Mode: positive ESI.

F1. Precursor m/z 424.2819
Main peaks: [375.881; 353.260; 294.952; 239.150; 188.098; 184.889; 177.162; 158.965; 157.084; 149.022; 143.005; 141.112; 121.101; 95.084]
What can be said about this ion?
Fragments with one fitting formula: 121.101 C9H13+. Observed at 13.1 min.

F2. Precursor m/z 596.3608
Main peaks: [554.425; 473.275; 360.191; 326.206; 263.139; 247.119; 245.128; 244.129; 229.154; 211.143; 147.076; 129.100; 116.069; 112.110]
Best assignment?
Fragments with one fitting formula: 116.069 C5H10NO2+, 112.110 C7H14N+. Observed at 6.4 min.

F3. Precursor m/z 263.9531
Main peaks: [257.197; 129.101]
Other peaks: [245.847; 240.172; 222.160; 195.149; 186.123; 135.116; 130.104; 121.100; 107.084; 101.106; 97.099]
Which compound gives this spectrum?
Unassigned. Observed at 5.4 min.

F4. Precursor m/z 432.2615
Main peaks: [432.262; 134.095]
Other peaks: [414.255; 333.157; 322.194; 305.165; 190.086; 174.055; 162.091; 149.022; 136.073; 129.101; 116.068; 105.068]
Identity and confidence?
Fragments with one fitting formula: 116.068 C5H10NO2+. Observed at 7.0 min.

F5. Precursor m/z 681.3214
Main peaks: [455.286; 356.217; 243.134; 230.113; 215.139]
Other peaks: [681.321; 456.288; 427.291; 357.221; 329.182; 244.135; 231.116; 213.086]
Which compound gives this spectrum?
[M+Na]+ of C32H46N6O9; a weak lead is CC(NC(=O)C(N)C(C)C)C(=O)N1CCCC1C(=O)NC(Cc1ccccc1)C(=O)N1CCCC1C(=O)NC(CCC(=O)O)C(=O)O or something close to it. Class: Carboxylic acids and derivatives. Another ion of the same compound would help confirm this. Estimated probability 0.68. Observed at 4.7 min.

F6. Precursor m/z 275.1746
Main peaks: [162.091 [C10H12NO+]; 144.080 [C10H10N+]; 134.095 [C9H12N+]; 119.072; 105.068 [C8H9+]]
Other peaks: [145.081; 129.102 [C6H13N2O+]; 117.069 [C9H9+]]
What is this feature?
Likely formula C16H22N2O2 ([M+H]+, ion C16H23N2O2+). Estimated probability 0.82. Observed at 7.0 min.

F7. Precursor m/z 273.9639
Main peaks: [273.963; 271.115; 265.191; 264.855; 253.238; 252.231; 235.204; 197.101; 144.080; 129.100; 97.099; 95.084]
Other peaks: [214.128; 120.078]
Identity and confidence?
Unassigned. Observed at 6.6 min.

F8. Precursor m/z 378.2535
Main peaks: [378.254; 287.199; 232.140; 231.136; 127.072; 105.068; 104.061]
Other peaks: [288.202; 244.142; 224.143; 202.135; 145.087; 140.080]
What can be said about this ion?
Tentative formulas, best first: C24H32N3O+ 0.42. Observed at 7.3 min.

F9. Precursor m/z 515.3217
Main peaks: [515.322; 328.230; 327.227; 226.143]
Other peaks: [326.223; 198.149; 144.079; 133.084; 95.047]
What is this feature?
Tentative formulas, best first: C26H48N2O6P+ 0.09. Observed at 9.2 min.

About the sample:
Organism: Xenorhabdus
Instrument: impact
Preparation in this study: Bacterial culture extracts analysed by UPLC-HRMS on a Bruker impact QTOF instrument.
Data set: Xenorhabdus Photorhabdus GoetheUni
Keywords: Xenorhabdus, Photorhabus
Accession: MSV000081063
